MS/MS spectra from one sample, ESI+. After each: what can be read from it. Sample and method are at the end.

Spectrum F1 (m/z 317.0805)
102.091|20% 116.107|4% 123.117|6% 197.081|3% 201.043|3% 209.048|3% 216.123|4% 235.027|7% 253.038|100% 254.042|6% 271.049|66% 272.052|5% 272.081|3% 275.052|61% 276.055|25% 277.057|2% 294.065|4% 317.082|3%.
By mass alone: 123.117 C9H15+, 102.091 C5H12NO+. No confident formula. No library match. Elutes at 2.6 min.

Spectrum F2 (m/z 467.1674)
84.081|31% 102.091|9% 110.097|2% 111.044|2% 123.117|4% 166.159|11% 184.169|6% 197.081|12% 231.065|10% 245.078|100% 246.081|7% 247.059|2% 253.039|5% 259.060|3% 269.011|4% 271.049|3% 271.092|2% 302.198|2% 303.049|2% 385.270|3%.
Ion formula probably C22H23N6O6+. Elutes at 2.6 min.
Peak assignments: 84.081 C5H10N+; 102.091 C5H12NO+; 123.117 C9H15+; 197.081 C10H13O4+; 231.065 C13H11O4+; 245.078 C10H9N6O2+

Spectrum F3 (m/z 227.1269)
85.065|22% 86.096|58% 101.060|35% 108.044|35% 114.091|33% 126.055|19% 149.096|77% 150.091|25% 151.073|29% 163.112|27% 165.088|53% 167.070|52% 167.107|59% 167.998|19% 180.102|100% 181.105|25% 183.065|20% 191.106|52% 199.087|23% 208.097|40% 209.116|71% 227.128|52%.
Mass differences fit H2O to 209.116, 2 H2O to 191.106, C2H4O2 to 167.107, CH2O2 + H2O to 163.112. By mass alone: 163.112 C11H15O+, 149.096 C10H13O+, 101.060 C5H9O2+, 86.096 C5H12N+, 85.065 C5H9O+. Possible markers: 86.096 (leucine or isoleucine immonium). No confident formula. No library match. Elutes at 2.6 min.

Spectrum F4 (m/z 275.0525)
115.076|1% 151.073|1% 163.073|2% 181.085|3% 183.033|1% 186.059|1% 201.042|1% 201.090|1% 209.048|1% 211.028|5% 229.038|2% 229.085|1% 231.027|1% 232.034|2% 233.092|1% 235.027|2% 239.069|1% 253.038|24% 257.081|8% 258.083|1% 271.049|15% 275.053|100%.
Ion formula C12H12NaO6+; adduct and structure open. A better scan would help confirm this. Elutes at 2.7 min.

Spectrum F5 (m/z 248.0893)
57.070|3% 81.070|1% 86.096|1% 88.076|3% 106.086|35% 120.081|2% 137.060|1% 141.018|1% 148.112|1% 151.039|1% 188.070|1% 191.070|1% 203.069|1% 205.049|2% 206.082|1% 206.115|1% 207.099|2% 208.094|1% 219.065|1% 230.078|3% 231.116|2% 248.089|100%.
Ion C11H15NNaO4+, likely [M+Na]+ of C11H15NO4; structure open. Elutes at 2.7 min.
Peak assignments: 57.070 C4H9+ loss of C7H6NNaO4; 86.096 C5H12N+ loss of C6H3NaO4; 88.076 C4H10NO+ loss of C7H5NaO3; 106.086 C4H12NO2+ loss of C7H3NaO2; 120.081 C8H10N+ loss of C3H5NaO4; 230.078 C11H13NNaO3+ loss of H2O; 248.089 precursor

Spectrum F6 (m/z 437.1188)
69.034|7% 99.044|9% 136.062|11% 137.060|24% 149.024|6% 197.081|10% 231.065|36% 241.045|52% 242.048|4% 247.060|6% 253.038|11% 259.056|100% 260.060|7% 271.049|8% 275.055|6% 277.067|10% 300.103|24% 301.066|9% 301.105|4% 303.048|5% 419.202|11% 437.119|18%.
By mass alone: 136.062 C5H6N5+, 99.044 C5H7O2+, 69.034 C4H5O+. No confident formula. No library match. Elutes at 2.7 min.

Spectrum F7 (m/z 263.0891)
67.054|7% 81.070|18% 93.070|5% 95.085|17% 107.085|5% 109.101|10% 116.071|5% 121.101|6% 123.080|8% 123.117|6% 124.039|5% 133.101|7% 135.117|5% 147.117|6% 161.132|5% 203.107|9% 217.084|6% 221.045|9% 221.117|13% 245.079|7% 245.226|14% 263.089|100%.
Mass differences fit H2O to 245.079, CH2O2 to 217.084. By mass alone: 135.117 C10H15+, 133.101 C10H13+, 124.039 C6H6NO2+, 123.117 C9H15+, 123.080 C8H11O+, 116.071 C5H10NO2+, 109.101 C8H13+, 107.085 C8H11+, 95.085 C7H11+, 93.070 C7H9+, 81.070 C6H9+, 67.054 C5H7+. No confident formula. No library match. Elutes at 2.7 min.

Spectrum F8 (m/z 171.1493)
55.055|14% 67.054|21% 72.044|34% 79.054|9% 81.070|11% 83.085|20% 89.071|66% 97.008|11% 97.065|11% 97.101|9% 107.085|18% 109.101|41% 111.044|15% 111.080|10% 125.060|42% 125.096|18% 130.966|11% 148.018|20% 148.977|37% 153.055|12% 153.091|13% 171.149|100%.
Ion formula probably C9H19N2O+. Elutes at 2.7 min.
Peak assignments: 55.055 C4H7+ loss of C5H12N2O; 67.054 C5H7+ loss of C4H12N2O; 72.044 C3H6NO+ loss of C6H13N; 79.054 C6H7+ loss of C3H12N2O; 81.070 C6H9+ loss of C3H10N2O; 83.085 C6H11+ loss of C3H8N2O; 89.071 C3H9N2O+ loss of C6H10; 97.065 C6H9O+ loss of C3H10N2; 97.101 C7H13+ loss of C2H6N2O; 107.085 C8H11+ loss of CH8N2O; 109.101 C8H13+ loss of CH6N2O; 111.080 C7H11O+ loss of C2H8N2; 125.096 C8H13O+ loss of CH6N2; 171.149 precursor

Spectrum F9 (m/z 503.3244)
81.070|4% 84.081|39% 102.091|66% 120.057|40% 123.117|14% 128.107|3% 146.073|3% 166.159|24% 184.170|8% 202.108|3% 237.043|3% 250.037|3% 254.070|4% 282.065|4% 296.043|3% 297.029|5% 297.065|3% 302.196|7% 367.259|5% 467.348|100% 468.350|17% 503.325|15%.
Mass differences fit HCl to 467.348. By mass alone: 166.159 C11H20N+, 123.117 C9H15+, 102.091 C5H12NO+, 84.081 C5H10N+. Possible markers: 84.081 (lysine or pipecolate immonium). No confident formula. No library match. Elutes at 2.7 min.

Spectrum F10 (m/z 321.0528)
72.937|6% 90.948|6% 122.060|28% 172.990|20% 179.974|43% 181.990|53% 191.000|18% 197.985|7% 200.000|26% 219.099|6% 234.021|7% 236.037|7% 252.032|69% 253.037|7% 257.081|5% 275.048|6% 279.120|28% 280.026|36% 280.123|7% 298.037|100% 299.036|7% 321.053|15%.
Probably not a sample metabolite as such: iron adduct ion, FeC13H17N2O4+. Elutes at 2.7 min.

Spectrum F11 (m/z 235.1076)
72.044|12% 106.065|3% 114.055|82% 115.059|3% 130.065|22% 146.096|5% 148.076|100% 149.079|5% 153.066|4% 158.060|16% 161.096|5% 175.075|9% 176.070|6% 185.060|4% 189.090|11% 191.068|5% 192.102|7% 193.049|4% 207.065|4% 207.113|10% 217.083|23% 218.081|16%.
[M+H]+ of C12H14N2O3; a weak lead is N-[3-(2-formamidophenyl)-3-oxopropyl]acetamide, CC(=O)NCCC(=O)c1ccccc1NC=O or something close to it. Elutes at 2.7 min.
Peak assignments: 72.044 C3H6NO+ loss of C9H9NO2; 114.055 C5H8NO2+ loss of C7H7NO; 130.065 C9H8N+ loss of C3H7NO3; 146.096 C10H12N+ loss of C2H3NO3; 148.076 C9H10NO+ loss of C3H5NO2; 158.060 C10H8NO+ loss of C2H7NO2; 161.096 C11H13O+ loss of CH2N2O2; 175.075 C11H11O2+ loss of CH4N2O; 176.070 C10H10NO2+ loss of C2H5NO; 192.102 C11H14NO2+ loss of HNCO; 207.113 C11H15N2O2+ loss of CO; 218.081 C12H12NO3+ loss of NH3
Structure candidates for C12H14N2O3 [M+H]+, most likely first: N-[3-(2-formamidophenyl)-3-oxopropyl]acetamide, CC(=O)NCCC(=O)c1ccccc1NC=O, p=0.38; other, p=0.62

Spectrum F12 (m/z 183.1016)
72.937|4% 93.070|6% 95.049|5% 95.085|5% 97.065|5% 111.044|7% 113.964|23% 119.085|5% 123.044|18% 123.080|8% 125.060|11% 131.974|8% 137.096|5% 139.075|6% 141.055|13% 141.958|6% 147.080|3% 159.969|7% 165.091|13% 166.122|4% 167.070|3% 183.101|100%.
Ion C10H15O3+, likely [M+H]+ of C10H14O3; structure open. Elutes at 2.7 min.
Peak assignments: 93.070 C7H9+ loss of C3H6O3; 95.049 C6H7O+ loss of C4H8O2; 95.085 C7H11+ loss of C3H4O3; 97.065 C6H9O+ loss of C4H6O2; 111.044 C6H7O2+ loss of C4H8O; 119.085 C9H11+ loss of CH2O2 + H2O; 123.044 C7H7O2+ loss of C3H8O; 123.080 C8H11O+ loss of C2H4O2; 125.060 C7H9O2+ loss of C3H6O; 137.096 C9H13O+ loss of CH2O2; 139.075 C8H11O2+ loss of C2H4O; 141.055 C7H9O3+ loss of C3H6; 147.080 C10H11O+ loss of 2 H2O; 165.091 C10H13O2+ loss of H2O; 167.070 C9H11O3+ loss of CH4; 183.101 precursor

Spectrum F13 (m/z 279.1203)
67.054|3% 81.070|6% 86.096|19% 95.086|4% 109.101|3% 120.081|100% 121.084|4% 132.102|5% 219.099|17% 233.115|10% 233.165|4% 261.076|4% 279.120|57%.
Mass differences fit C2H4O2 to 219.099. By mass alone: 120.081 C8H10N+, 86.096 C5H12N+, 81.070 C6H9+. Possible markers: 120.081 (phenylalanine immonium), 86.096 (leucine or isoleucine immonium). No confident formula. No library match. Elutes at 2.7 min.

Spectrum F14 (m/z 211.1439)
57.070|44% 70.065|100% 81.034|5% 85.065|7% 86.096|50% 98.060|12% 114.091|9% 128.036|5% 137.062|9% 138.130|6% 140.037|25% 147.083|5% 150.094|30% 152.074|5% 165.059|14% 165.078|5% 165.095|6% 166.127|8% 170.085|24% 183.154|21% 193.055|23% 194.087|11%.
By mass alone: 114.091 C6H12NO+, 98.060 C5H8NO+, 86.096 C5H12N+, 85.065 C5H9O+, 81.034 C5H5O+, 70.065 C4H8N+, 57.070 C4H9+. Possible markers: 86.096 (leucine or isoleucine immonium), 70.065 (proline immonium). Formula candidates: C11H19N2O2+ (40% of fragment height). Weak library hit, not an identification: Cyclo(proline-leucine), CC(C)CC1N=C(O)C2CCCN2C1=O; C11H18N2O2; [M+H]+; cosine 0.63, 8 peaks. Elutes at 2.8 min.

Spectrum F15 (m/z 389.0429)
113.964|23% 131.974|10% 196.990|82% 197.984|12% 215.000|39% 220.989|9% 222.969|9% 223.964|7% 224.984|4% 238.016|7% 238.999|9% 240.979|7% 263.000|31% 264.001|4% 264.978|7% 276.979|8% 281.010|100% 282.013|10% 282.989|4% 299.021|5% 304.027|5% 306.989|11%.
Probably not a sample metabolite as such: iron adduct ion, FeC16H17N2O6+. Elutes at 2.8 min.

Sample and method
Species: Alternaria
Acquired on: Q Exactive
Preparation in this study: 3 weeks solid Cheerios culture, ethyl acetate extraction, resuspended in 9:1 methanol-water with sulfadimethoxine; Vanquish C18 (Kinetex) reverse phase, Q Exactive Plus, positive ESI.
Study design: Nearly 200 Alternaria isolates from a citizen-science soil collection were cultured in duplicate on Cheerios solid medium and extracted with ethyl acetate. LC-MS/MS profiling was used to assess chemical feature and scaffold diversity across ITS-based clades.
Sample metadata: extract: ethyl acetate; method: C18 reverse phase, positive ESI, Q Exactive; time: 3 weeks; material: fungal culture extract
Study: Chemical and Genetic Fungal Diversity
Keywords: LCMS, ALTERNARIA
